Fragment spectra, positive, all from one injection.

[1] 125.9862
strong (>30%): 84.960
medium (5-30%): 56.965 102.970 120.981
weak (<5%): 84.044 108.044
Probably not a sample metabolite as such: calcium adduct ion, CaC3H4NO2+. (p = 0.65). tR 3.8 min.

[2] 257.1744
strong (>30%): 203.143 [C14H19O+] 221.154 [C14H21O2+]
medium (5-30%): 67.055 [C5H7+] 81.070 [C6H9+] 93.070 [C7H9+] 95.085 [C7H11+] 107.085 [C8H11+] 119.085 [C9H11+] 121.101 [C9H13+] 123.080 [C8H11O+] 137.096 [C9H13O+] 175.148 [C13H19+] 185.132 [C14H17+] 257.174 [C14H25O4+ (precursor)]
A weak lead: FA 14:2;O2, C14H24O4, [M+H]+. (p = 0.64). tR 3.9 min.

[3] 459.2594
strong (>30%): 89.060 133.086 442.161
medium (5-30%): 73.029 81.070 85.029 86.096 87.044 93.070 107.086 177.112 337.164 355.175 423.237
Losses from the precursor: 2 H2O to 423.237. Fragments with one fitting formula: 133.086 C6H13O3+, 107.086 C8H11+, 93.070 C7H9+, 89.060 C4H9O2+, 87.044 C4H7O2+, 86.096 C5H12N+, 85.029 C4H5O2+, 81.070 C6H9+, 73.029 C3H5O2+. tR 3.8 min.

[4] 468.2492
strong (>30%): 344.173 [C19H24N2O4+•]
medium (5-30%): 285.159 [C17H21N2O2+] 343.165 [C19H23N2O4+] 345.176 468.249 [C26H34N3O5+ (precursor)]
weak (<5%): 121.089 225.138 271.144 283.143
Tentative composition C26H34N3O5+. A better scan would help confirm this. (p = 0.75). tR 3.8 min.

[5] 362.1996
strong (>30%): 71.049 [C4H7O+] 99.044 [C5H7O2+] 117.055 [C5H9O3+] 122.027 [C3H8NO2S+] 223.169 [C14H23O2+]
medium (5-30%): 81.070 [C6H9+] 88.039 [C3H6NO2+] 93.070 [C7H9+] 95.085 [C7H11+] 109.101 [C8H13+] 121.101 [C9H13+] 163.148 [C12H19+] 187.148 [C14H19+] 205.159 [C14H21O+]
Likely formula C17H31NO5S ([M+H]+, ion C17H32NO5S+). (p = 0.78). tR 3.8 min.

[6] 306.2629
strong (>30%): 244.227 [C14H30NO2+] 306.263 [C16H36NO4+ (precursor)]
medium (5-30%): 70.065 [C4H8N+] 146.118 [C7H16NO2+] 200.201 [C12H26NO+]
weak (<5%): 84.081 [C5H10N+] 86.096 [C5H12N+] 88.076 [C4H10NO+] 102.091 [C5H12NO+] 120.081 [C8H10N+] 125.096 [C8H13O+] 132.102 [C6H14NO2+] 158.118 [C8H16NO2+] 245.230
[M+H]+ of C16H35NO4; best candidate, uncertain: 2-[2-[2-(2-hydroxyethoxy)ethyl-octylamino]ethoxy]ethanol, CCCCCCCCN(CCOCCO)CCOCCO. (p = 0.56). tR 3.9 min.
Structure candidates for C16H35NO4 [M+H]+, most likely first: 2-[2-[2-(2-hydroxyethoxy)ethyl-octylamino]ethoxy]ethanol, CCCCCCCCN(CCOCCO)CCOCCO (0.56) | not listed (0.44)

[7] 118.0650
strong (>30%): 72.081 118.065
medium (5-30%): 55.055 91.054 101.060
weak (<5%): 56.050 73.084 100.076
Ion formula C8H8N+; adduct and structure open. tR 3.9 min.

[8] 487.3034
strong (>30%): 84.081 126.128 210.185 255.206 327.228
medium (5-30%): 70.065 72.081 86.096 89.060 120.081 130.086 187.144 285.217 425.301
Fragments with one fitting formula: 130.086 C6H12NO2+, 126.128 C8H16N+, 120.081 C8H10N+, 89.060 C4H9O2+, 86.096 C5H12N+, 84.081 C5H10N+, 72.081 C4H10N+, 70.065 C4H8N+. tR 3.8 min.

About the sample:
Organism: Homo sapiens
MS platform: Q Exactive
Study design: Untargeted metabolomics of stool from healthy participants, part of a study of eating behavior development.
This injection: material: stool; clinical group: healthy; method: C18 RP-UHPLC, Q Exactive, positive mode; extract: ethanol-water (9:1)
Title: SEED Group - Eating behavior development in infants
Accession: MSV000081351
